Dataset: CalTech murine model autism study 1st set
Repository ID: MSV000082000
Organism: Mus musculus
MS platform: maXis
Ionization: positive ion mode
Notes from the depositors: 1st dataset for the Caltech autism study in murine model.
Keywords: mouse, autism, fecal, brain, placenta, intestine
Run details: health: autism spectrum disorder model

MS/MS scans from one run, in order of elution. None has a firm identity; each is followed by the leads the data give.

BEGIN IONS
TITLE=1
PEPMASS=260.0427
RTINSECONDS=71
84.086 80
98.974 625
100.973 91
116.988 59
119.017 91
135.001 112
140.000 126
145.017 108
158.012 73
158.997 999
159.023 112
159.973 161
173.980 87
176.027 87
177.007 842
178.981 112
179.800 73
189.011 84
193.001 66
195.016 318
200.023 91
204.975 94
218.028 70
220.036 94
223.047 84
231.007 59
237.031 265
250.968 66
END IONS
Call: Reads as calcium adduct ion (CaC8H14NO6+).

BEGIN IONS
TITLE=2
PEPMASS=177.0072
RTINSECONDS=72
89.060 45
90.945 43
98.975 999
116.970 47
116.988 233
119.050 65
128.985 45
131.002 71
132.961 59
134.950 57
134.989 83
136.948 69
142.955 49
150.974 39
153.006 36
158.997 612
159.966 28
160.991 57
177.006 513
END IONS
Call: Reads as inorganic or metal-containing ion.

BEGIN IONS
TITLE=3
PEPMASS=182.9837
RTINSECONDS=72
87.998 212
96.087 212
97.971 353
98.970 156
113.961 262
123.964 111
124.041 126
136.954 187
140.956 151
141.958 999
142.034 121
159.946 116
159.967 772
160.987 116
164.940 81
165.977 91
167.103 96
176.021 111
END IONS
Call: Reads as inorganic or metal-containing ion. This scan alone may not settle the call.

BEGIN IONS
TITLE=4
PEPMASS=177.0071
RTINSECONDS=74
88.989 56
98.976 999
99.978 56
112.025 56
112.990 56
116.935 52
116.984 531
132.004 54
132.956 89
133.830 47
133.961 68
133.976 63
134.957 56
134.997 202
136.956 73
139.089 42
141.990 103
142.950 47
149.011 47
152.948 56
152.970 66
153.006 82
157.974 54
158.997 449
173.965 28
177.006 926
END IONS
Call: Reads as inorganic or metal-containing ion.

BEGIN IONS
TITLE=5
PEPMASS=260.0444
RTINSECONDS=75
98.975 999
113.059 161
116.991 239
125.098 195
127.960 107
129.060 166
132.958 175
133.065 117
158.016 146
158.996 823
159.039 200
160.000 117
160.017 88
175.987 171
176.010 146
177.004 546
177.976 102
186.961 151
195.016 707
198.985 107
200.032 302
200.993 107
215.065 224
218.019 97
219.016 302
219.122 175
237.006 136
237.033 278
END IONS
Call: Reads as calcium adduct ion (CaC8H14NO6+). This scan alone may not settle the call.

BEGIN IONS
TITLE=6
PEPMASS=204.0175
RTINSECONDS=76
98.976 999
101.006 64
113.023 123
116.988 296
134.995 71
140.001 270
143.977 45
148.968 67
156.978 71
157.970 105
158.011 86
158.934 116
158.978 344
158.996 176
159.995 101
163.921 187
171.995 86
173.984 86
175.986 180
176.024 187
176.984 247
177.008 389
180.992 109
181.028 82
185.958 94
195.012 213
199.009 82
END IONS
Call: Losses from the precursor: C2H4 to 175.986, CH3NO to 158.996, CH2O2 + H2O to 140.001. No formula scored well. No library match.

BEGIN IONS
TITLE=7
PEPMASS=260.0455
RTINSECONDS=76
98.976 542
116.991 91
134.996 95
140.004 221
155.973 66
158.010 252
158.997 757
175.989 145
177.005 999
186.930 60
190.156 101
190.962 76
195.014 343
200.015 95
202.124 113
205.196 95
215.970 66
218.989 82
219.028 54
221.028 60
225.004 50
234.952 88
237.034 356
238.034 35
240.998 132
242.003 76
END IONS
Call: Reads as calcium adduct ion (CaC8H14NO6+).

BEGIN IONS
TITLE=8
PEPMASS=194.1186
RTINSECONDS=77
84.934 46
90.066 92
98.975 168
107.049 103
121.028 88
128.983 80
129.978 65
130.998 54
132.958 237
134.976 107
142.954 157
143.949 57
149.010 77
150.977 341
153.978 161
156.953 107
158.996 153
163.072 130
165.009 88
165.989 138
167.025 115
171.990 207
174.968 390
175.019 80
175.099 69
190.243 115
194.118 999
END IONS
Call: Best ion formula, uncertain: C11H16NO2+. This scan alone may not settle the call. Much of the strong signal is not assigned to this ion.

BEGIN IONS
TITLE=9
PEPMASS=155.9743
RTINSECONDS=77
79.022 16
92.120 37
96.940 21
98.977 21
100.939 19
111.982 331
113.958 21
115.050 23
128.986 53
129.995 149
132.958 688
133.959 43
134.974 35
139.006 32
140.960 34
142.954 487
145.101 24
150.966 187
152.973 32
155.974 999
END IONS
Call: Reads as inorganic or metal-containing ion.

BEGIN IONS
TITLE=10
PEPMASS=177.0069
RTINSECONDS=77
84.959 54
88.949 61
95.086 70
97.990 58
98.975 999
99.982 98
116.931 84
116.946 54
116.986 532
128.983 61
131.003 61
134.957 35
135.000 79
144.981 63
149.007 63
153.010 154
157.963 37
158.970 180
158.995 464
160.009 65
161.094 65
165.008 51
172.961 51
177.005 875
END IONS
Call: Reads as inorganic or metal-containing ion.

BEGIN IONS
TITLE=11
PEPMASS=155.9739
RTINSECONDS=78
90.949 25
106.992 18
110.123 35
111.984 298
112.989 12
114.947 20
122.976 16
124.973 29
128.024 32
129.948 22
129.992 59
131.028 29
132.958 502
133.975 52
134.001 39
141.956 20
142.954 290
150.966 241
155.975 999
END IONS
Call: Reads as inorganic or metal-containing ion.

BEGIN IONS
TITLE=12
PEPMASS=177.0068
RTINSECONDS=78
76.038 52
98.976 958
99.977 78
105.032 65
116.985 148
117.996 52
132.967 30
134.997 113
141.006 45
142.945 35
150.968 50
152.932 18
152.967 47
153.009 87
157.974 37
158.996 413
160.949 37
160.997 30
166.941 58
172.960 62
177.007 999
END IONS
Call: Reads as inorganic or metal-containing ion.

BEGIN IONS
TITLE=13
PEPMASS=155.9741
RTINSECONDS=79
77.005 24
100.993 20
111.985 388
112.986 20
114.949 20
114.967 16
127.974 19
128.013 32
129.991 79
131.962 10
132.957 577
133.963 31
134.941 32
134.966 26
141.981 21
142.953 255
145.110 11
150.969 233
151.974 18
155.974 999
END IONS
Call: Reads as inorganic or metal-containing ion.

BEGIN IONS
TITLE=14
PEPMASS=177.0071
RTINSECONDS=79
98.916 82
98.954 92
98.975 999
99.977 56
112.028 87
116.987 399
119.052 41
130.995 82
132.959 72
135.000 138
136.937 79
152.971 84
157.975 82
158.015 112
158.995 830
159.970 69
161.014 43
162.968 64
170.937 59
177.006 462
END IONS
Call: Reads as inorganic or metal-containing ion.

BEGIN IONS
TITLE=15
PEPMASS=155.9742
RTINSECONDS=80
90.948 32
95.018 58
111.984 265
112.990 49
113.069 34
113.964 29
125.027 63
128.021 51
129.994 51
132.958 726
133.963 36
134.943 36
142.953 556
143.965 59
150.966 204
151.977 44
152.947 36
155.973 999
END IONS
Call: Reads as inorganic or metal-containing ion.
